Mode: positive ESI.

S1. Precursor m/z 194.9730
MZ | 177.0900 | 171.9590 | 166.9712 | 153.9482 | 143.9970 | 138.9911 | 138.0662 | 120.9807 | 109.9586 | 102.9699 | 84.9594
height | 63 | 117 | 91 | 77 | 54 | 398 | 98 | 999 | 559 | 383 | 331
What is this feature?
Likely inorganic or metal-containing ion. Eluted at 0.7 min.

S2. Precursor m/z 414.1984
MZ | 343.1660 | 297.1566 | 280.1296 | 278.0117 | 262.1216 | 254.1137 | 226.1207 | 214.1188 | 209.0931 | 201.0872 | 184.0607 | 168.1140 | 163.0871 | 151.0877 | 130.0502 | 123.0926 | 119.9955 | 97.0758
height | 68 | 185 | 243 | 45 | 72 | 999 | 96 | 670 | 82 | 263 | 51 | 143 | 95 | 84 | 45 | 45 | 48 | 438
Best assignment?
Tentative composition C17H28N5O7+. Eluted at 1.2 min.
Peak assignments: m/z 297.1566 C13H21N4O4+ (loss of C4H7NO3); m/z 280.1296 C13H18N3O4+ (loss of C4H10N2O3); m/z 254.1137 C11H16N3O4+ (loss of C6H12N2O3); m/z 214.1188 C9H16N3O3+; m/z 201.0872 C8H13N2O4+; m/z 184.0607 C8H10NO4+; m/z 168.1140 C8H14N3O+; m/z 163.0871 C9H11N2O+; m/z 130.0502 C5H8NO3+; m/z 123.0926 C7H11N2+; m/z 97.0758 C5H9N2+

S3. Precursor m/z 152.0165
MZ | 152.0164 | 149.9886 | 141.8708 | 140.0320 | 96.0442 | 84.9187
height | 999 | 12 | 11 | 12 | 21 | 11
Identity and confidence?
Ion formula C7H6NOS+; adduct and structure open. Eluted at 1.7 min.

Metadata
Instrument: Q Exactive
Sample metadata: run type: blank
Title: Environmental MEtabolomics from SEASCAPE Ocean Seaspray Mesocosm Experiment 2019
Tags: Environmental Metabolomics, Seaspray Aerosol, DOM, Dissolved Organic Matter, Exometabolome
